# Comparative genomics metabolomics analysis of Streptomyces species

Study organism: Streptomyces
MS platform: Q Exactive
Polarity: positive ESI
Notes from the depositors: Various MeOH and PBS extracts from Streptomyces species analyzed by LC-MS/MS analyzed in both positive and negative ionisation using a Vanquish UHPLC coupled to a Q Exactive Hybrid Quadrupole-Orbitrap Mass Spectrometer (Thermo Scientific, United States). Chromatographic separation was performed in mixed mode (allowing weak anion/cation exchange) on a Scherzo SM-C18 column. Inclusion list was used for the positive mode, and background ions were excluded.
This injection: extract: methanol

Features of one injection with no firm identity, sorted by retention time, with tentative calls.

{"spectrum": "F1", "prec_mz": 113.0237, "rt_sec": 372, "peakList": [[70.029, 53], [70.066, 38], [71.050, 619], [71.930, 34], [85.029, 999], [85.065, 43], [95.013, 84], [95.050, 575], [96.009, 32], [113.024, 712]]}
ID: Ion formula probably C5H5O3+.

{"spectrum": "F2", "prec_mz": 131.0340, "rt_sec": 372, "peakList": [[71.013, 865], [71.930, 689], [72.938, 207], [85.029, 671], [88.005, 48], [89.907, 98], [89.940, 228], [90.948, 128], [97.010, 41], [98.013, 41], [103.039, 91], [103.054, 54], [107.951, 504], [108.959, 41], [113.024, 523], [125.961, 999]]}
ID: C5H7O4+; most likely C5H6O4 as [M+H]+. No structure assigned. Some main peaks are unassigned, so the spectrum may be mixed.

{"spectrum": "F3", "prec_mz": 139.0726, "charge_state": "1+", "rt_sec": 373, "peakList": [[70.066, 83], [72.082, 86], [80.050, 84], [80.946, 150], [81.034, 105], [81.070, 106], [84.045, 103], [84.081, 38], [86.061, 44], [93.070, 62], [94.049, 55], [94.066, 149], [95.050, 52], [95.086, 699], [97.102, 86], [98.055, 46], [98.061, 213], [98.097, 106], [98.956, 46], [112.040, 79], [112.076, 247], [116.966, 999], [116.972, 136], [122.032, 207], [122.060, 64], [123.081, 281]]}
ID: Ion formula probably C4H7N6+. May be an in-source fragment. Some main peaks are unassigned, so the spectrum may be mixed.

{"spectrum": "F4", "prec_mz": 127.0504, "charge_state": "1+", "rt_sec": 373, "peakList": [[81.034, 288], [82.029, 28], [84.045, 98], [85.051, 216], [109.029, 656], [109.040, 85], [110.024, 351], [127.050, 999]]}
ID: Composition C5H7N2O2+; not identified further.

{"spectrum": "F5", "prec_mz": 265.0795, "charge_state": "1+", "rt_sec": 373, "peakList": [[85.051, 30], [107.050, 44, "C7H7O+"], [127.073, 999], [139.037, 52, "C5H8NaO3+"], [139.073, 828, "C6H12NaO2+"], [149.032, 579, "C5H6N2NaO2+"], [158.997, 42], [177.007, 76], [219.017, 56], [265.080, 879, "precursor"]]}
ID: Composition C10H14N2NaO5+; not identified further. Estimated probability 0.98.

{"spectrum": "F6", "prec_mz": 290.1709, "charge_state": "1+", "rt_sec": 375, "peakList": [[70.066, 999, "C4H8N+"], [74.061, 102, "C3H8NO+"], [82.066, 94, "C5H8N+"], [86.061, 85, "C4H8NO+"], [86.097, 87, "C5H12N+"], [88.040, 143, "C3H6NO2+"], [96.045, 32], [112.076, 689, "C6H10NO+"], [114.055, 206, "C5H8NO2+"], [116.071, 380, "C5H10NO2+"], [128.071, 84, "C6H10NO2+"], [132.102, 48, "C6H14NO2+"], [138.055, 54, "C7H8NO2+"], [143.118, 44, "C7H15N2O+"], [156.065, 33], [181.097, 40], [185.093, 42, "C8H13N2O3+"], [189.123, 40, "C8H17N2O3+"], [203.103, 333, "C8H15N2O4+"], [217.119, 40, "C9H17N2O4+"], [227.103, 104, "C10H15N2O4+"], [245.113, 173, "C10H17N2O5+"]]}
ID: Ion formula probably C12H24N3O5+. Estimated probability 0.71.

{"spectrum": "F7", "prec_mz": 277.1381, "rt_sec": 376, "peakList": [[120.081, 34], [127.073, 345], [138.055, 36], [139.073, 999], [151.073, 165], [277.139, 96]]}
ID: Ion formula probably C8H13N12+. This ion alone may not settle the call. Estimated probability 0.61.

{"spectrum": "F8", "prec_mz": 286.1761, "charge_state": "1+", "rt_sec": 376, "peakList": [[70.066, 600, "C4H8N+"], [86.097, 183, "C5H12N+"], [173.092, 999, "C7H13N2O3+"], [183.149, 68, "C10H19N2O+"], [211.144, 67, "C11H19N2O2+"], [286.176, 160, "precursor"]]}
ID: [M+H]+ of C13H23N3O4; a weak lead is Ile-Pro-Gly, CCC(C)C(N)C(=O)N1CCCC1C(=O)NCC(=O)O or something close to it. Estimated probability 0.51.
Structure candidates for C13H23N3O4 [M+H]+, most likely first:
  0.30 Leu-Pro-Gly, CC(C)CC(N)C(=O)N1CCCC1C(=O)NCC(=O)O
  0.10 Ile-Pro-Gly, CCC(C)C(N)C(=O)N1CCCC1C(=O)NCC(=O)O
  0.60 not listed

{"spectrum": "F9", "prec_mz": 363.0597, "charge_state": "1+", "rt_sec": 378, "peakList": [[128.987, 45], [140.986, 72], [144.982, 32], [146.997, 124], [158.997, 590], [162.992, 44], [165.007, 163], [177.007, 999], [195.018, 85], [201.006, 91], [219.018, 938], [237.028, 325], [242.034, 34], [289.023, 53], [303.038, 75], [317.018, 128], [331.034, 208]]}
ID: Likely metal adduct ion. Estimated probability 0.80.

{"spectrum": "F10", "prec_mz": 302.1959, "charge_state": "1+", "rt_sec": 378, "peakList": [[81.071, 107, "C6H9+"], [82.074, 64], [84.081, 55, "C5H10N+"], [102.092, 999, "C5H12NO+"], [103.095, 452], [123.117, 163, "C9H15+"], [124.120, 223], [128.107, 34]]}
ID: Tentatively CC1(C)CC(OC(=O)CCC(=O)O)CC(C)(C)N1CCO (C15H27NO5, [M+H]+). Estimated probability 0.64.
Structure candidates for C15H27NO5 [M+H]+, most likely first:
  0.64 CC1(C)CC(OC(=O)CCC(=O)O)CC(C)(C)N1CCO
  0.05 CC1(C)CC(O)CC(C)(C)N1CCOC(=O)CCC(=O)O
  0.04 CCON1C(C)(C)CC(OC(=O)CCC(=O)O)CC1(C)C
  0.03 CC(O)N1C(C)(C)CC(OC(=O)CCC(=O)O)CC1(C)C
  0.24 not listed

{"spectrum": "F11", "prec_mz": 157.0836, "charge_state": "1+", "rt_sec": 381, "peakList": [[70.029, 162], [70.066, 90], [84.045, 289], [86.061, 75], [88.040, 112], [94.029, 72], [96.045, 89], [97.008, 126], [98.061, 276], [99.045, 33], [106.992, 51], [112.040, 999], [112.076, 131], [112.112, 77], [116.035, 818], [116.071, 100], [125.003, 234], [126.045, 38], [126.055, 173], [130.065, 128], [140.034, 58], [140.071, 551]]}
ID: Ion formula probably C6H14NaO3+. The call may need more than this one scan. Some main peaks are unassigned, so the spectrum may be mixed.

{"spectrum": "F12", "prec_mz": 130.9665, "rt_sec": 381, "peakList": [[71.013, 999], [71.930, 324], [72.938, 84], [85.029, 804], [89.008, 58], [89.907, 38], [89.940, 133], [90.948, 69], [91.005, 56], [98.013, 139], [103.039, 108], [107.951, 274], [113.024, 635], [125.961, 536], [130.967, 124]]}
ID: Likely inorganic or metal-containing ion. This scan alone may not settle the call. Estimated probability 0.78.

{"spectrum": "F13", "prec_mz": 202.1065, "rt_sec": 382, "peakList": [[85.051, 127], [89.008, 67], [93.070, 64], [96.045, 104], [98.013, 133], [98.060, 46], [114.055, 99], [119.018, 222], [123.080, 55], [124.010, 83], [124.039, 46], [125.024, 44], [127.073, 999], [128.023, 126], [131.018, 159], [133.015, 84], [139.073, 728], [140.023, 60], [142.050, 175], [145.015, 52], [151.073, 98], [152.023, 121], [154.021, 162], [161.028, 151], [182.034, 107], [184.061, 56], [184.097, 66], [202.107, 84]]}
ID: Composition C9H16NO4+; not identified further. This scan alone may not settle the call. Some main peaks are unassigned, so the spectrum may be mixed.

{"spectrum": "F14", "prec_mz": 332.2178, "charge_state": "1+", "rt_sec": 385, "peakList": [[72.081, 360, "C4H10N+"], [86.097, 999, "C5H12N+"], [88.076, 52, "C4H10NO+"], [120.066, 35], [185.165, 417, "C10H21N2O+"], [199.181, 73, "C11H23N2O+"], [213.160, 222, "C11H21N2O2+"], [219.135, 39], [227.176, 32], [314.207, 33]]}
ID: C15H30N3O5+; most likely C15H29N3O5 as [M+H]+. No structure assigned. Estimated probability 0.97.
Structure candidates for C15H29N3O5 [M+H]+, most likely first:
  0.09 Ile-Ile-Ser, CCC(C)C(N)C(=O)NC(C(=O)NC(CO)C(=O)O)C(C)CC
  0.08 Ile-Leu-Ser, CCC(C)C(N)C(=O)NC(CC(C)C)C(=O)NC(CO)C(=O)O
  0.07 Leu-Ile-Ser, CCC(C)C(NC(=O)C(N)CC(C)C)C(=O)NC(CO)C(=O)O
  0.05 Leu-Leu-Ser, CC(C)CC(N)C(=O)NC(CC(C)C)C(=O)NC(CO)C(=O)O
  0.71 not listed

{"spectrum": "F15", "prec_mz": 212.2010, "rt_sec": 385, "peakList": [[70.066, 183, "C4H8N+"], [71.069, 65], [71.086, 48, "C5H11+"], [72.045, 118, "C3H6NO+"], [83.086, 301, "C6H11+"], [86.061, 45, "C4H8NO+"], [86.097, 181, "C5H12N+"], [87.100, 103], [93.071, 54, "C7H9+"], [95.086, 103, "C7H11+"], [97.102, 384, "C7H13+"], [98.061, 56, "C5H8NO+"], [107.086, 47, "C8H11+"], [109.102, 51, "C8H13+"], [111.117, 59, "C8H15+"], [114.128, 43, "C7H16N+"], [123.011, 48], [135.117, 91, "C10H15+"], [138.092, 66], [149.133, 66, "C11H17+"], [166.086, 51], [167.143, 53, "C11H19O+"], [170.154, 304, "C10H20NO+"], [170.190, 999, "C11H24N+"], [184.154, 42], [194.048, 107], [194.081, 76], [212.201, 519, "precursor"]]}
ID: C13H26NO+; most likely C13H25NO as [M+H]+. No structure assigned. Estimated probability 0.80.
Structure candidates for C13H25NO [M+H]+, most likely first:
  0.15 N-undec-10-enylacetamide, C=CCCCCCCCCCNC(C)=O
  0.85 not listed

{"spectrum": "F16", "prec_mz": 240.1805, "charge_state": "1+", "rt_sec": 386, "peakList": [[89.060, 501, "C4H9O2+"], [107.071, 70, "C4H11O3+ (piece *OCCOCCO)"], [133.086, 280], [151.096, 37], [177.112, 74, "C8H17O4+"], [195.123, 999, "C8H19O5+"]]}
ID: [M+NH4]+ of C10H22O5, probably 3,6,9,12-Tetraoxatetradecan-1-ol, CCOCCOCCOCCOCCO. Likely class: Organooxygen compounds. Estimated probability 0.73.
Structure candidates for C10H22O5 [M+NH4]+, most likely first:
  0.73 3,6,9,12-Tetraoxatetradecan-1-ol, CCOCCOCCOCCOCCO
  0.27 not listed

{"spectrum": "F17", "prec_mz": 300.1917, "rt_sec": 386, "peakList": [[70.066, 866, "C4H8N+"], [86.097, 209, "C5H12N+"], [150.077, 76, "C5H12NO4+"], [183.149, 93, "C10H19N2O+"], [187.108, 999, "C8H15N2O3+"], [211.144, 104, "C11H19N2O2+"], [300.192, 187, "precursor"]]}
ID: C14H26N3O4+; most likely C14H25N3O4 as [M+H]+. No structure assigned. Likely class: Carboxylic acids and derivatives. Estimated probability 1.00.
Structure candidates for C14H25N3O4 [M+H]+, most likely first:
  0.16 Ile-Pro-Ala, CCC(C)C(N)C(=O)N1CCCC1C(=O)NC(C)C(=O)O
  0.11 Leu-Pro-Ala, CC(C)CC(N)C(=O)N1CCCC1C(=O)NC(C)C(=O)O
  0.73 not listed

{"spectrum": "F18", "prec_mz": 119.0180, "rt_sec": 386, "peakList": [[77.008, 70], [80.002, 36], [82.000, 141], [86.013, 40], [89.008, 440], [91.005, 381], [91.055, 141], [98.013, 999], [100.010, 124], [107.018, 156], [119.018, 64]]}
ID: Mass differences fit CH2O to 89.008. Formula: undetermined. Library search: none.

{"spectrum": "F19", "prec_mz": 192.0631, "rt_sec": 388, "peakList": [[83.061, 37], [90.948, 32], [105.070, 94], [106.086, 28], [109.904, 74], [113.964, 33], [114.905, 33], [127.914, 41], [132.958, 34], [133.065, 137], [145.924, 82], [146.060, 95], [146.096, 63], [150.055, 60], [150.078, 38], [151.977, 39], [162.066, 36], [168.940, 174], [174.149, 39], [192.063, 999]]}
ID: Composition C8H11NNaO3+; not identified further. This ion alone may not settle the call.
